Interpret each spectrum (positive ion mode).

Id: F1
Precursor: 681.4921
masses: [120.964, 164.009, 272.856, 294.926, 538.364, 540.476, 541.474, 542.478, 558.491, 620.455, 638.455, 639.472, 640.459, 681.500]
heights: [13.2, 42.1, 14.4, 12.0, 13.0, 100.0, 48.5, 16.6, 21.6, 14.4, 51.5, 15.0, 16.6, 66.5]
annotation: [null, null, null, null, "C28H54NNaO5P+", "C34H63NNaO2+", null, null, null, null, "C34H66NNaO6P+ (loss of C2H5N)", "C35H69NaO6P+ (loss of CH2N2)", null, "C36H71N2NaO6P+ (precursor)"]
Result: A weak lead: PE-Cer 34:2;O2, C36H71N2O6P, [M+Na]+. Retention 9.1 min.

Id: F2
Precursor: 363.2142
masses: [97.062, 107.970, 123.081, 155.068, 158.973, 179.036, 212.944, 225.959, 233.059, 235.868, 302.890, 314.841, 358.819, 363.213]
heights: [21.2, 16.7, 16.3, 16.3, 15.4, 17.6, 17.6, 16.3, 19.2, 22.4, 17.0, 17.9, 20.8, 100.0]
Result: Ion formula probably C19H32NaO5+. This ion alone may not settle the call. Much of the strong signal is not assigned to this ion. Retention 6.9 min.

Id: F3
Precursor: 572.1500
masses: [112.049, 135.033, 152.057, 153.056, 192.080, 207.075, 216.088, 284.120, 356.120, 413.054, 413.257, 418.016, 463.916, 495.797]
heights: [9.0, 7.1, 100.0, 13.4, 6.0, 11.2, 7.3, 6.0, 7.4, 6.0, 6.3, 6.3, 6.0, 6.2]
annotation: [null, null, null, null, null, null, null, null, null, null, null, "C10H9N7O10P+", null, null]
Result: Ion formula probably C20H27N7O11P+. Retention 2.7 min.
Candidates for C20H26N7O11P [M+H]+, with the chance of each: 20% Cc1cn(C2CC(OP(=O)(O)OCC3OC(n4cnc5c(=O)[nH]c(N)nc54)CC3O)C(CO)O2)c(=O)[nH]c1=O | 6% Cc1cn(C2CC(CO)C(OP(=O)(O)OCC3OC(n4cnc5c(=O)[nH]c(N)nc54)CC3O)O2)c(=O)[nH]c1=O | 74% other

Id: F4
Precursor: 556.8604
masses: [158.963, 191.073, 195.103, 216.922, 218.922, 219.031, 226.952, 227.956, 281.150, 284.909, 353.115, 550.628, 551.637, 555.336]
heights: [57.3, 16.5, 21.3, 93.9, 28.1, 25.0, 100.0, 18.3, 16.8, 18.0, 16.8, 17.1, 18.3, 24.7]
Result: Likely inorganic or metal-containing ion. A better scan would help confirm this. Retention 12.9 min.

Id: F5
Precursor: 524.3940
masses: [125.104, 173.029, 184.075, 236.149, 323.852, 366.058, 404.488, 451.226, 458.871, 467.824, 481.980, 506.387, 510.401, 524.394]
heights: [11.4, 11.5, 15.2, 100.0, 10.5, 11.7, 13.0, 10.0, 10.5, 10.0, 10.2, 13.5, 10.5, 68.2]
annotation: [null, null, "C12H10NO+", "C10H22NO5+", null, null, null, null, null, null, null, "C30H52NO5+ (loss of H2O)", null, "C30H54NO6+ (precursor)"]
Result: Ion formula probably C30H54NO6+. Retention 6.5 min.

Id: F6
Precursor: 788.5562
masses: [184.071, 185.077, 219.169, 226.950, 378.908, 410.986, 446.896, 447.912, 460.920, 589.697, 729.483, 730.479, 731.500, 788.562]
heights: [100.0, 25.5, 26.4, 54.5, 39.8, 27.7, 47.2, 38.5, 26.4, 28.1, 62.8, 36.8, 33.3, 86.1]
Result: Ion formula probably C44H80NNaO7P+. This ion alone may not settle the call. Much of the strong signal is not assigned to this ion. Retention 9.6 min.

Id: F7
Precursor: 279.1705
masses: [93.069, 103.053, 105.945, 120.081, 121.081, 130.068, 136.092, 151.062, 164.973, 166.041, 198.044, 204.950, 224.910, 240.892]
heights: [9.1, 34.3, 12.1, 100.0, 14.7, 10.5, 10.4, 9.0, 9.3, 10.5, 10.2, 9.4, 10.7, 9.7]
annotation: ["C7H9+", "C8H7+", null, "C8H10N+", null, null, null, null, null, null, null, null, null, null]
Result: Ion C15H23N2O3+, likely [M+H]+ of C15H22N2O3; structure open. Retention 3.2 min.

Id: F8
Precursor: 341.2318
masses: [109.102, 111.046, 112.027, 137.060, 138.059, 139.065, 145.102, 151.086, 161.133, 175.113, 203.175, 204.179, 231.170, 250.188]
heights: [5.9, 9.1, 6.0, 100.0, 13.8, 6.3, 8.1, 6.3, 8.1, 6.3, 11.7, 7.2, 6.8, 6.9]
annotation: ["C8H13+", "C6H7O2+", null, "C8H9O2+", null, null, "C11H13+", null, "C12H17+", "C12H15O+", null, null, null, null]
Result: Ion formula probably C19H33O5+. A better scan would help confirm this. Retention 6.9 min.
Candidates for C19H32O5 [M+H]+, with the chance of each: 6% 1-(2-hydroxy-5-oxo-2H-furan-3-yl)tridecyl acetate, CCCCCCCCCCCCC(OC(C)=O)C1=CC(=O)OC1O | 4% 11-(4-hydroxy-3-methoxyphenyl)-7-methoxyundecane-1,9-diol, COc1cc(CCC(O)CC(CCCCCCO)OC)ccc1O | 90% other

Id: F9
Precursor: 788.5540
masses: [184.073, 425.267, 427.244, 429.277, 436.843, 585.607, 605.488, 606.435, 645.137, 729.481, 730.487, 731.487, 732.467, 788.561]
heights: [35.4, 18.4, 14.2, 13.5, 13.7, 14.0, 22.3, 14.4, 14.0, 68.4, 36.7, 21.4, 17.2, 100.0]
annotation: [null, null, null, null, null, null, null, null, null, "C41H71NaO7P+ (loss of C3H9N)", null, null, null, "C44H80NNaO7P+ (precursor)"]
Result: Ion formula probably C44H80NNaO7P+. This ion alone may not settle the call. Retention 8.0 min.

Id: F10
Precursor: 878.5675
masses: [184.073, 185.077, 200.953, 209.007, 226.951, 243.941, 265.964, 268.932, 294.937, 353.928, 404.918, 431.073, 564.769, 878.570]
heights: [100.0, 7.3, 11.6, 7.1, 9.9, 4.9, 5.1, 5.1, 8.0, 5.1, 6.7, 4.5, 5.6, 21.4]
annotation: ["C5H15NO4P+", null, null, null, null, null, null, null, null, null, null, null, null, "C52H81NO8P+ (precursor)"]
Result: Probably PC 44:12, C52H80NO8P, as [M+H]+. A better scan would help confirm this. Retention 9.5 min.

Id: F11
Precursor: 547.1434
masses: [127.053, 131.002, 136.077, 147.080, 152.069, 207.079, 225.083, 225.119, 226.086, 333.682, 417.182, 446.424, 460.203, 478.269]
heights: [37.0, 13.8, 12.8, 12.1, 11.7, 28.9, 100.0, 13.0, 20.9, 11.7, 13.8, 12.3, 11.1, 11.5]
annotation: [null, null, "C8H10NO+", null, null, null, null, "C6H17N4O5+", null, null, null, null, null, null]
Result: Ion formula probably C20H28N4O12P+. Retention 2.8 min.
Candidates for C20H27N4O12P [M+H]+, with the chance of each: 38% Cc1cn(C2CC(O)C(COP(=O)(O)OC3CC(n4cc(C)c(=O)[nH]c4=O)OC3CO)O2)c(=O)[nH]c1=O | 5% Cc1cn(C2CC(O)C(COP(=O)(O)OCC3OC(n4cc(C)c(=O)[nH]c4=O)CC3O)O2)c(=O)[nH]c1=O | 3% O=c1ccn(C2CC(COP(=O)(O)OC3C(CO)CC(n4ccc(=O)[nH]c4=O)C3O)C(O)C2O)c(=O)[nH]1 | 54% other

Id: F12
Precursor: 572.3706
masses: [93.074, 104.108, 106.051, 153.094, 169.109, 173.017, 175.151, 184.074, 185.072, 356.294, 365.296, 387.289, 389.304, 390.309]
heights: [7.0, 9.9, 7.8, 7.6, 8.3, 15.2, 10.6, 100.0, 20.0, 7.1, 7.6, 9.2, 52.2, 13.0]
annotation: [null, "C5H14NO+", "C3H8NO3+", null, null, null, null, null, null, "C24H38NO+", null, "C25H39O3+", "C25H41O3+", null]
Result: Ion formula probably C30H55NO7P+. Retention 6.5 min.

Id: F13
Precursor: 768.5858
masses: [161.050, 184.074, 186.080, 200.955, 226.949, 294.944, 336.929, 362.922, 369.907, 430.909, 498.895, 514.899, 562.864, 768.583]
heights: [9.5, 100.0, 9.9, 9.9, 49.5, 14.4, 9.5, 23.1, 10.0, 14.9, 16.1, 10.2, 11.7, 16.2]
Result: A weak lead: PC O-36:4, C44H83NO7P, [M]+. Much of the strong signal is not assigned to this ion. Retention 10.4 min.

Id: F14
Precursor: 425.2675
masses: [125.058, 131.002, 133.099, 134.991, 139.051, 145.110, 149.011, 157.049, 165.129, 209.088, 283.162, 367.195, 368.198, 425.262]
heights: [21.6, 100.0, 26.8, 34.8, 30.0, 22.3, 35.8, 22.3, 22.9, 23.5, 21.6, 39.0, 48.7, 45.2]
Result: Ion formula C25H38NaO4+; adduct and structure open. This ion alone may not settle the call. Much of the strong signal is not assigned to this ion. Retention 7.3 min.

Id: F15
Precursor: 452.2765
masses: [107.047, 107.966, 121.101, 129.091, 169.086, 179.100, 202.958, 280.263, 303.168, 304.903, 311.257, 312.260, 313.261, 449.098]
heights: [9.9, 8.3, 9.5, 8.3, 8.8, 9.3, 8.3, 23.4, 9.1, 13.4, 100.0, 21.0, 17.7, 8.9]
annotation: ["C7H7O+", null, "C9H13+", "C7H13O2+", "C9H13O3+", null, null, "C18H34NO+", null, null, "C19H35O3+", null, null, null]
Result: Ion formula probably C21H43NO7P+. Retention 6.1 min.

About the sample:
Organism: Acropora yongei
Acquired on: maXis
Method: C18 UPLC, positive ESI, maXis Q-TOF
Extract: 70% methanol
Material: coral tissue extract
Project: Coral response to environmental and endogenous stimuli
